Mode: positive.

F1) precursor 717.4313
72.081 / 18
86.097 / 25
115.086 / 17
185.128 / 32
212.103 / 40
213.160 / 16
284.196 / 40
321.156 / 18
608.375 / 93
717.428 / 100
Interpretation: Low-mass fragments fit 115.086 C5H11N2O+, 86.097 C5H12N+, 72.081 C4H10N+. Possible markers: 86.097 (leucine or isoleucine immonium). Candidate ion formulas, none certain: C34H61N4O12+ (100% of fragment height). tR 336 s.

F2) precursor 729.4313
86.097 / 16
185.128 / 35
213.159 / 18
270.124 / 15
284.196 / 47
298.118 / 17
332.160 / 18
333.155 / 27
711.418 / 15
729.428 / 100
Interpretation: Low-mass fragments fit 86.097 C5H12N+. Possible markers: 86.097 (leucine or isoleucine immonium). Candidate ion formulas, none certain: C35H61N4O12+ (100% of fragment height). tR 342 s.

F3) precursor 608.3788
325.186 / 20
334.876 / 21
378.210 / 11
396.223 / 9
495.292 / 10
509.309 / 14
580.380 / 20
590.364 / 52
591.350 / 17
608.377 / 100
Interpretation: Best ion formula, uncertain: C33H54NO9+. This ion alone may not settle the call. tR 318 s.

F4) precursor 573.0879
163.039 / 27 C9H7O3+
229.049 / 12 C13H9O4+
367.043 / 28
379.044 / 18 C20H11O8+ (C6H10O7 lost)
395.038 / 29 C20H11O9+ (C6H10O6 lost)
407.040 / 16 C21H11O9+ (C5H10O6 lost)
439.027 / 23
473.051 / 14 C25H13O10+ (CH8O5 lost)
555.077 / 14 C26H19O14+ (H2O lost)
573.087 / 100 C26H21O15+ precursor
Interpretation: Best ion formula, uncertain: C26H21O15+. (p = 0.53). tR 214 s.

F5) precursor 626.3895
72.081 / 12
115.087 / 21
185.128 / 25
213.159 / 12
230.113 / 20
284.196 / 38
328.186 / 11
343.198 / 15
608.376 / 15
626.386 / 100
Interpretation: Low-mass fragments fit 115.087 C5H11N2O+, 72.081 C4H10N+. tR 312 s.

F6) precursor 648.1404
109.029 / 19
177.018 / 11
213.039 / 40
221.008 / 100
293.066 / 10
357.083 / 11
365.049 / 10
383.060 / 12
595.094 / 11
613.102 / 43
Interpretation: Neutral losses: H2O + NH3 to 613.102. Low-mass fragments fit 109.029 C6H5O2+. Candidate ion formulas, none certain: C29H30NO14S+ (100% of fragment height). tR 137 s.

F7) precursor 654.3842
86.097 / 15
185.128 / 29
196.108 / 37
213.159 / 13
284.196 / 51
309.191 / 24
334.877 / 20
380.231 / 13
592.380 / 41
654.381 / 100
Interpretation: Low-mass fragments fit 86.097 C5H12N+. Possible markers: 86.097 (leucine or isoleucine immonium). tR 318 s.

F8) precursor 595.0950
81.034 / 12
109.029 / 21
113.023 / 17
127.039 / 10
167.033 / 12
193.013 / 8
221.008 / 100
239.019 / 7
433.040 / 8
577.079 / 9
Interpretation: Candidate ion formulas, none certain: C25H23O17+ (95% of fragment height). Assuming C25H23O17+: peaks explained: 433.040 C19H13O12+, 239.019 C10H7O7+, 193.013 C9H5O5+, 167.033 C8H7O4+, 127.039 C6H7O3+, 113.023 C5H5O3+, 109.029 C6H5O2+, 81.034 C5H5O+. tR 116 s.

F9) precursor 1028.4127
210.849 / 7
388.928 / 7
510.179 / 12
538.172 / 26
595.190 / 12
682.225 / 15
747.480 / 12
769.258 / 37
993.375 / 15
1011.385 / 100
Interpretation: Neutral losses: NH3 to 1011.385, H2O + NH3 to 993.375. tR 253 s.

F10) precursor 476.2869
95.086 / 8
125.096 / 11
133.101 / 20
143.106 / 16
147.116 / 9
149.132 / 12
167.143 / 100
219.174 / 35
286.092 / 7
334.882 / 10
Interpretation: Low-mass fragments fit 149.132 C11H17+, 147.116 C11H15+, 133.101 C10H13+, 95.086 C7H11+. Candidate ion formulas, none certain: C23H42NO9+ (81% of fragment height). tR 317 s.

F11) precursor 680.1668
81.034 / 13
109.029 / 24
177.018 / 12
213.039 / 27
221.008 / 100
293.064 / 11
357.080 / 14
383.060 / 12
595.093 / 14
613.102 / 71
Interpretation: Low-mass fragments fit 109.029 C6H5O2+, 81.034 C5H5O+. tR 136 s.

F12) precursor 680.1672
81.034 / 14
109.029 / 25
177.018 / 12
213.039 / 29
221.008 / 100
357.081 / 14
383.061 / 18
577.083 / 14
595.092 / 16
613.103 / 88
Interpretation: Low-mass fragments fit 109.029 C6H5O2+, 81.034 C5H5O+. tR 116 s.

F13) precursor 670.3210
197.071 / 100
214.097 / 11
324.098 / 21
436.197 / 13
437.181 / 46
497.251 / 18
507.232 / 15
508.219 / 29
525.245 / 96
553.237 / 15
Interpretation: No annotation. tR 342 s.

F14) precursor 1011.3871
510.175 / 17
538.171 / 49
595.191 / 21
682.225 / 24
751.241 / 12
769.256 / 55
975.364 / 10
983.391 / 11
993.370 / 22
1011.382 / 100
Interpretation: Neutral losses: CO to 983.391, 2 H2O to 975.364. tR 253 s.

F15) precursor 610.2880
183.065 / 11 C9H11O4+
219.101 / 14 C13H15O3+
233.118 / 23 C14H17O3+
334.814 / 9
334.849 / 8
334.901 / 9
355.069 / 25
401.159 / 100 C22H25O7+
419.169 / 17 C22H27O8+ (C8H17NO4 lost)
565.227 / 12 C28H37O12+ (C2H7N lost)
Interpretation: Best ion formula, uncertain: C30H44NO12+. A better scan would help confirm this. (p = 0.83). tR 316 s.

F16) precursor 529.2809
175.075 / 11 C11H11O2+
187.111 / 11 C13H15O+
199.111 / 7 C14H15O+
201.128 / 9 C14H17O+
203.106 / 18 C13H15O2+
211.112 / 10 C15H15O+
217.122 / 12 C14H17O2+
229.122 / 14 C15H17O2+
247.132 / 57 C15H19O3+
265.143 / 100 C15H21O4+
Interpretation: Best ion formula, uncertain: C30H41O8+. (p = 0.63). tR 246 s.

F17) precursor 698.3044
131.070 / 7 C6H11O3+
145.086 / 100 C7H13O3+
211.075 / 31 C14H11O2+
253.085 / 11 C16H13O3+
275.106 / 13 C19H15O2+
293.116 / 31 C19H17O3+
311.127 / 34 C19H19O4+
334.840 / 7
334.876 / 17
515.191 / 8
Interpretation: Best ion formula, uncertain: C33H48NO15+. A better scan would help confirm this. (p = 0.61). tR 298 s.

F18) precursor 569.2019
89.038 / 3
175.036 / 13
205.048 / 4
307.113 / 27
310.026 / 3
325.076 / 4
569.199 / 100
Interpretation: Low-mass fragments fit 89.038 C7H5+. Candidate ion formulas, none certain: C28H34NaO11+ (100% of fragment height). tR 252 s.

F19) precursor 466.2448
249.112 / 100 C14H17O4+
303.049 / 15
304.054 / 52
311.071 / 6
333.817 / 6
334.788 / 8
334.826 / 23
423.010 / 7
425.119 / 8
466.246 / 18 C24H36NO8+ precursor
Interpretation: Best ion formula, uncertain: C24H36NO8+. A better scan would help confirm this. (p = 0.71). tR 279 s.

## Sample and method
Organism or sample type: Desmodium canadense
Mass spectrometer: Orbitrap Fusion
Material: stem
Setting: botanical garden, adult live plants
Project: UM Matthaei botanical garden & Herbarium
Keywords: Plant peptides
